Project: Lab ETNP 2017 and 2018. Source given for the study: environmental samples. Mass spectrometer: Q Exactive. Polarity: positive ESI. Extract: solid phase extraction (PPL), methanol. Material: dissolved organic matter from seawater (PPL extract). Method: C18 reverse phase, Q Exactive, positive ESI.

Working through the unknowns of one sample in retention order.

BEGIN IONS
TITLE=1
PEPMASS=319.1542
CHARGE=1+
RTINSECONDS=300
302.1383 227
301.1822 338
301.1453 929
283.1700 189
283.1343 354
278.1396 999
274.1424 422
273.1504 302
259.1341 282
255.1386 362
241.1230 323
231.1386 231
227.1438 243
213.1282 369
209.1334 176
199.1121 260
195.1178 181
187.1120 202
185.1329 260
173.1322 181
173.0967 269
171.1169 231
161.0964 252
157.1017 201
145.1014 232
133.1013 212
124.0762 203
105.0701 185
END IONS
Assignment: Precursor loses 2 H2O to 283.1343, C2H4O2 to 259.1341, CH2O2 + H2O to 255.1386, C6H10O4 to 173.0967. Small ions: 173.1322 C13H17+, 171.1169 C13H15+, 157.1017 C12H13+, 145.1014 C11H13+, 133.1013 C10H13+, 124.0762 C7H10NO+, 105.0701 C8H9+.

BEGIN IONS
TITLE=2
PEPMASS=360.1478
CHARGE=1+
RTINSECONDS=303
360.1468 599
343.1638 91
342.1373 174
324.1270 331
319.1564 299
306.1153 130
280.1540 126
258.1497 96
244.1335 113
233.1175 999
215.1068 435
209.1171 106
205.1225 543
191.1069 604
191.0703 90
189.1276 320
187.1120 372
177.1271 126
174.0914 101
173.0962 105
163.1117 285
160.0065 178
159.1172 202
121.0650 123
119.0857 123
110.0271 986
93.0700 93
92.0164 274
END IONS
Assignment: Best ion formula, uncertain: C16H26NO6S+.
Annotated peaks: m/z 92.0164 C2H6NOS+ | m/z 93.0700 C7H9+ | m/z 110.0271 C2H8NO2S+ | m/z 119.0857 C9H11+ | m/z 121.0650 C8H9O+ | m/z 159.1172 C12H15+ | m/z 160.0065 C5H6NO3S+ | m/z 163.1117 C11H15O+ | m/z 173.0962 C12H13O+ | m/z 174.0914 C11H12NO+ | m/z 177.1271 C12H17O+ | m/z 187.1120 C13H15O+ | m/z 189.1276 C13H17O+ | m/z 191.0703 C11H11O3+ | m/z 191.1069 C12H15O2+ | m/z 205.1225 C13H17O2+ | m/z 209.1171 C12H17O3+ | m/z 215.1068 C14H15O2+ | m/z 233.1175 C14H17O3+ | m/z 244.1335 C15H18NO2+ | m/z 258.1497 C16H20NO2+ | m/z 280.1540 C15H22NO4+ loss of CH4O2S | m/z 306.1153 C16H20NO3S+ loss of 3 H2O | m/z 324.1270 C16H22NO4S+ loss of 2 H2O | m/z 342.1373 C16H24NO5S+ loss of H2O | m/z 360.1468 precursor

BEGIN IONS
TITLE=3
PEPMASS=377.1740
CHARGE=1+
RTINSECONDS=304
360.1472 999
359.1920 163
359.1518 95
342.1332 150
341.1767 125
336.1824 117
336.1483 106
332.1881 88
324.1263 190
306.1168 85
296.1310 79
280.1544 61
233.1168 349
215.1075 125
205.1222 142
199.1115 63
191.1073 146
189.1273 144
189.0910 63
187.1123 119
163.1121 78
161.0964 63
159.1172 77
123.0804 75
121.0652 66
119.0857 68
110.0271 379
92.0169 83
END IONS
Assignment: Best ion formula, uncertain: C16H29N2O6S+. This ion alone may not settle the call.
Annotated peaks: m/z 92.0169 C2H6NOS+ | m/z 110.0271 C2H8NO2S+ | m/z 119.0857 C9H11+ | m/z 121.0652 C8H9O+ | m/z 123.0804 C8H11O+ | m/z 159.1172 C12H15+ | m/z 161.0964 C11H13O+ | m/z 163.1121 C11H15O+ | m/z 187.1123 C13H15O+ | m/z 189.0910 C12H13O2+ | m/z 189.1273 C13H17O+ | m/z 191.1073 C12H15O2+ | m/z 199.1115 C14H15O+ | m/z 205.1222 C13H17O2+ | m/z 215.1075 C14H15O2+ | m/z 233.1168 C14H17O3+ | m/z 280.1544 C15H22NO4+ loss of CH7NO2S | m/z 296.1310 C15H22NO3S+ loss of CH7NO3 | m/z 306.1168 C16H20NO3S+ loss of H9NO3 | m/z 324.1263 C16H22NO4S+ loss of 2 H2O + NH3 | m/z 336.1483 C14H26NO6S+ loss of C2H3N | m/z 360.1472 C16H26NO6S+ loss of NH3

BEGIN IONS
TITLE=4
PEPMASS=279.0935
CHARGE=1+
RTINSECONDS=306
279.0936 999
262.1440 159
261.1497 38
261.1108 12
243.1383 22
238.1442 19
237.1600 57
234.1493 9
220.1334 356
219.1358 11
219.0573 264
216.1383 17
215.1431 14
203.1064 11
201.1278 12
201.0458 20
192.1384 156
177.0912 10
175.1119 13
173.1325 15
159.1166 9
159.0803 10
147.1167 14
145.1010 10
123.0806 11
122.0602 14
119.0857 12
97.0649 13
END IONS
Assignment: Best ion formula, uncertain: C18H16OP+. A better scan would help confirm this.

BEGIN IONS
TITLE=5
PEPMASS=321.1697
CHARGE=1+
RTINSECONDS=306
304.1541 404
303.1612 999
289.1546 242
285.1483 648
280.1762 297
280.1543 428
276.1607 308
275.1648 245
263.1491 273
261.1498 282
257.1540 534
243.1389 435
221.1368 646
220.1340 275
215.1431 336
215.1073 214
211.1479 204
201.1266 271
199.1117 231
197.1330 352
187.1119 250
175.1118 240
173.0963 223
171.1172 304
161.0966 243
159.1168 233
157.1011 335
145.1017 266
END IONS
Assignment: Precursor loses 2 H2O to 285.1483, CH2O2 to 275.1648, C2H4O2 to 261.1498, CH2O2 + H2O to 257.1540. Small ions: 171.1172 C13H15+, 159.1168 C12H15+, 157.1011 C12H13+, 145.1017 C11H13+.

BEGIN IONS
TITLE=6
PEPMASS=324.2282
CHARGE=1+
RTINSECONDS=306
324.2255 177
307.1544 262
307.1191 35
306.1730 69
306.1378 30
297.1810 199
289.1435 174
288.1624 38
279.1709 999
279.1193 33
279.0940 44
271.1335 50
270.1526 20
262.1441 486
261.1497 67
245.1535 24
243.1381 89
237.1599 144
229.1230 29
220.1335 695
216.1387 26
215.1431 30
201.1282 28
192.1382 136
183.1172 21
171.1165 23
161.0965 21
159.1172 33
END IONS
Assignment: Composition C17H30N3O3+; not identified further. A better scan would help confirm this.
Annotated peaks: m/z 192.1382 C12H18NO+ | m/z 220.1335 C13H18NO2+ | m/z 237.1599 C13H21N2O2+ loss of C4H9NO | m/z 279.1709 C15H23N2O3+ loss of C2H7N | m/z 324.2255 precursor

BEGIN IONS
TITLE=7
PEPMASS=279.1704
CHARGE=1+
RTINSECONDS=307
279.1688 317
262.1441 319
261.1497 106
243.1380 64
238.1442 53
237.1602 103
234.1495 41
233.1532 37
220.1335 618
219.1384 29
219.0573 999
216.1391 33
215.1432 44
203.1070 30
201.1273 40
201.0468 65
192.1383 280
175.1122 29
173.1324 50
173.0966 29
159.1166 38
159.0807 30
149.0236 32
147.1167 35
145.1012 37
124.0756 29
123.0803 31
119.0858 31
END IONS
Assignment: Composition C15H23N2O3+; not identified further.
Annotated peaks: m/z 173.1324 C13H17+ | m/z 192.1383 C12H18NO+ loss of C3H5NO2 | m/z 201.1273 C14H17O+ loss of CH6N2O2 | m/z 220.1335 C13H18NO2+ loss of C2H5NO | m/z 234.1495 C14H20NO2+ loss of CH3NO | m/z 237.1602 C13H21N2O2+ loss of C2H2O | m/z 238.1442 C13H20NO3+ loss of C2H3N | m/z 262.1441 C15H20NO3+ loss of NH3 | m/z 279.1688 precursor

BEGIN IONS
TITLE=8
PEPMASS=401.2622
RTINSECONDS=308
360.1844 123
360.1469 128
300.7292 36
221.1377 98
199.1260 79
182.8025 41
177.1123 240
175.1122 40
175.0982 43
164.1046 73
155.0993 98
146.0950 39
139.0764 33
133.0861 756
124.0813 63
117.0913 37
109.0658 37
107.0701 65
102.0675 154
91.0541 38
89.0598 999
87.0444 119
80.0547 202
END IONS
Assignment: Small ions: 133.0861 C6H13O3+, 107.0701 C4H11O3+, 89.0598 C4H9O2+, 87.0444 C4H7O2+. Possible markers: 133.0861 (polyethylene glycol unit), 89.0598 (polyethylene glycol unit).
